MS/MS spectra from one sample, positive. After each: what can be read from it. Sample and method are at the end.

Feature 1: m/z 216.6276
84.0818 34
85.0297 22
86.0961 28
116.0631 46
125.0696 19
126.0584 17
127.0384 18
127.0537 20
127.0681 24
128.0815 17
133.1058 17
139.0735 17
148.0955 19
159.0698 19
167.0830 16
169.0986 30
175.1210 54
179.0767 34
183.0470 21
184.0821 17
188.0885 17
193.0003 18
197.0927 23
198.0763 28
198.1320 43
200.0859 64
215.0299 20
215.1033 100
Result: No confident match or formula. Observed at 39 s.

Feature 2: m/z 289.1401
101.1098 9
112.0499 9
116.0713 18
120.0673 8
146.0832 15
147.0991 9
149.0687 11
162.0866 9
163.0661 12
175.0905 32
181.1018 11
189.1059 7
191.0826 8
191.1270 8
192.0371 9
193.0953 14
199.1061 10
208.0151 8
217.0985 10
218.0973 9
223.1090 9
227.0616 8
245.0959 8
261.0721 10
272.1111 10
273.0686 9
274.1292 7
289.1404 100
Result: Best ion formula, uncertain: C12H21N2O6+. A better scan would help confirm this. Observed at 40 s.

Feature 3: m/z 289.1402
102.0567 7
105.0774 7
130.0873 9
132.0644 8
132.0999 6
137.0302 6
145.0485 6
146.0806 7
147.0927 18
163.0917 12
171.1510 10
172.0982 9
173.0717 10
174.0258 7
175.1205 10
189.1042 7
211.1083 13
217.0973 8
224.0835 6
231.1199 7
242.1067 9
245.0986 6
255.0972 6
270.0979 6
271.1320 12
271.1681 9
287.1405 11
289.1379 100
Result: Best ion formula, uncertain: C12H21N2O6+. A better scan would help confirm this. Observed at 41 s.

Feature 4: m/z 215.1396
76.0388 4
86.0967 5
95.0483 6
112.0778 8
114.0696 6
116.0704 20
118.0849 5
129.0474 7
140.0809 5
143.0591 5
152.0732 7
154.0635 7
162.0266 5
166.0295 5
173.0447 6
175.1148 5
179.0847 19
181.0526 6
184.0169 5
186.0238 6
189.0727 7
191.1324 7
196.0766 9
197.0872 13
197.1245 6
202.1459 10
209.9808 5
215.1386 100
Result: Best ion formula, uncertain: C10H19N2O3+. A better scan would help confirm this. Observed at 41 s.

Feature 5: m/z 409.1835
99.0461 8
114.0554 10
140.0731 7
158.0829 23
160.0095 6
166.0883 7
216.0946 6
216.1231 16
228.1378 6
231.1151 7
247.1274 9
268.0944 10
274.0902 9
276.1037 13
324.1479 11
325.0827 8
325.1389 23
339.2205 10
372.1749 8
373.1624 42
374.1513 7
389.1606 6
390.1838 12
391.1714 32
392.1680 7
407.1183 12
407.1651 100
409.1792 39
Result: Best ion formula, uncertain: C21H29O8+. This spectrum alone may not be enough to confirm it. Much of the strong signal is not assigned to this ion. Observed at 42 s.

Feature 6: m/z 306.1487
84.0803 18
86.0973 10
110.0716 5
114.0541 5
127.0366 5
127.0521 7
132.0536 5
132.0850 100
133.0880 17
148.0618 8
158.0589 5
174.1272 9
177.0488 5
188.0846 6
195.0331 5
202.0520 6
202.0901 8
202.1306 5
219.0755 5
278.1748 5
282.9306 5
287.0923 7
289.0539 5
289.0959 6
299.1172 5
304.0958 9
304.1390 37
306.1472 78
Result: Low-mass fragments fit 86.0973 C5H12N+, 84.0803 C5H10N+. Possible markers: 84.0803 (lysine or pipecolate immonium). Observed at 43 s.

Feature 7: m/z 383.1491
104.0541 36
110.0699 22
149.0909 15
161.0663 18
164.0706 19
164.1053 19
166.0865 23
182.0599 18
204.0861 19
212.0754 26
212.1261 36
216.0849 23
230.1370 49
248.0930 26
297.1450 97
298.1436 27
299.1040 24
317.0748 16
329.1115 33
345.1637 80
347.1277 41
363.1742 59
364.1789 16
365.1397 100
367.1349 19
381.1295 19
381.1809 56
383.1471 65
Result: Mass differences fit H2O to 365.1397, 2 H2O to 347.1277. Observed at 43 s.

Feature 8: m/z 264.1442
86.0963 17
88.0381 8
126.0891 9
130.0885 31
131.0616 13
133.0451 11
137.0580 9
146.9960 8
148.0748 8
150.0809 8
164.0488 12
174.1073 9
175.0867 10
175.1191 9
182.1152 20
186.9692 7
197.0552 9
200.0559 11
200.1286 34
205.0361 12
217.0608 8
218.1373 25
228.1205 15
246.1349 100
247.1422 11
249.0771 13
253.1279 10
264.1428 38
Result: C11H22NO6+; most likely C11H21NO6 as [M+H]+. No structure assigned. Confidence 0.70. Observed at 44 s.
Fragment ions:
86.0963: C5H12N+
148.0748: C9H10NO+
200.1286: C10H18NO3+ (CH2O2 + H2O lost)
218.1373: C10H20NO4+ (CH2O2 lost)
246.1349: C11H20NO5+ (H2O lost)
264.1428: C11H22NO6+ precursor

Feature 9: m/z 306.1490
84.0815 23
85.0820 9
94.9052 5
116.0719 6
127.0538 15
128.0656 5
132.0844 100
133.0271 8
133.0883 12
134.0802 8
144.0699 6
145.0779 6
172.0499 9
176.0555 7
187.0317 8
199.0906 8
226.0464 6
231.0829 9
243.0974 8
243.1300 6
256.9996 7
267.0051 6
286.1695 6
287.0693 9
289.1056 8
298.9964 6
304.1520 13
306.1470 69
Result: Low-mass fragments fit 134.0802 C5H12NO3+, 116.0719 C5H10NO2+, 84.0815 C5H10N+. Possible markers: 84.0815 (lysine or pipecolate immonium). Observed at 44 s.

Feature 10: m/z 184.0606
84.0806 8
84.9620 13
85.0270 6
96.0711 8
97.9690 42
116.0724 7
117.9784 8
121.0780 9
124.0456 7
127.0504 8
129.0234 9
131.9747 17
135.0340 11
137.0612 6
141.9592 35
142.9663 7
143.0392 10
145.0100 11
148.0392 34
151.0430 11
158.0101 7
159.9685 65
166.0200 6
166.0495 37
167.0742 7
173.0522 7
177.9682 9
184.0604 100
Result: Best ion formula, uncertain: C8H10NO4+. Observed at 44 s.

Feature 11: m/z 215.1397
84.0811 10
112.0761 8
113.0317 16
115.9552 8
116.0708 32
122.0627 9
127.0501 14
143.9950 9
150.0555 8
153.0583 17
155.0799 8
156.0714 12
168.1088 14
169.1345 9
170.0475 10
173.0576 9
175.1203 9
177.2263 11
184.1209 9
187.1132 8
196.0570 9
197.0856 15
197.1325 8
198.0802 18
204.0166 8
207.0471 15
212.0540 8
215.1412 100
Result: Best ion formula, uncertain: C10H19N2O3+. Observed at 44 s.

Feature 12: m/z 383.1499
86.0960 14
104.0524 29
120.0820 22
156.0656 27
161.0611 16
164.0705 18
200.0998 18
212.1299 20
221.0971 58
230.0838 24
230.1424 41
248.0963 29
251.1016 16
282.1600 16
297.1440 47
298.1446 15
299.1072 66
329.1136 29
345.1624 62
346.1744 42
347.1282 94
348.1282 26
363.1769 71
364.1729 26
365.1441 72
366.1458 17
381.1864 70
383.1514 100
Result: Mass differences fit 2 H2O to 347.1282, C6H10O5 to 221.0971. Low-mass fragments fit 120.0820 C8H10N+, 86.0960 C5H12N+. Possible markers: 120.0820 (phenylalanine immonium), 86.0960 (leucine or isoleucine immonium). Observed at 45 s.

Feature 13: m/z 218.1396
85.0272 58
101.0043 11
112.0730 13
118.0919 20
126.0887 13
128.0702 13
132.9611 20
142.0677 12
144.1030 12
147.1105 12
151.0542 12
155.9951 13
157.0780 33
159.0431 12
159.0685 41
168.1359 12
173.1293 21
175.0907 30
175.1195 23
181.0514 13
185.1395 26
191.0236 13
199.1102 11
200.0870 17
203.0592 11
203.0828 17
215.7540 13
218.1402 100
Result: Best ion formula, uncertain: C10H20NO4+. Observed at 45 s.

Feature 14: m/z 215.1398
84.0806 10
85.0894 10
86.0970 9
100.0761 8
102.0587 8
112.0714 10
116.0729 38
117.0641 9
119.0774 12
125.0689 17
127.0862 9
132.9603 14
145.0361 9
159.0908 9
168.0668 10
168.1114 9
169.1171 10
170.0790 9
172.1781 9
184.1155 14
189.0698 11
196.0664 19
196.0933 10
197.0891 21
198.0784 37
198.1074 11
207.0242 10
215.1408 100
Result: Best ion formula, uncertain: C10H19N2O3+. A better scan would help confirm this. Much of the strong signal is not assigned to this ion. Observed at 46 s.

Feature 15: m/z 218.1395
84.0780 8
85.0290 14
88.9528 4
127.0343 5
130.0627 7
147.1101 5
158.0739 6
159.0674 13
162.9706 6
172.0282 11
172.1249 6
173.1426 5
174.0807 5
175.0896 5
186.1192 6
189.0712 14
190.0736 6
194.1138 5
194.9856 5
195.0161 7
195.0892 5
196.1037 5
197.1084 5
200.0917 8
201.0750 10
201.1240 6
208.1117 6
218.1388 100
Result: Best ion formula, uncertain: C10H20NO4+. Observed at 47 s.

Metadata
Organism: Mus musculus
Acquired on: maXis
Preparation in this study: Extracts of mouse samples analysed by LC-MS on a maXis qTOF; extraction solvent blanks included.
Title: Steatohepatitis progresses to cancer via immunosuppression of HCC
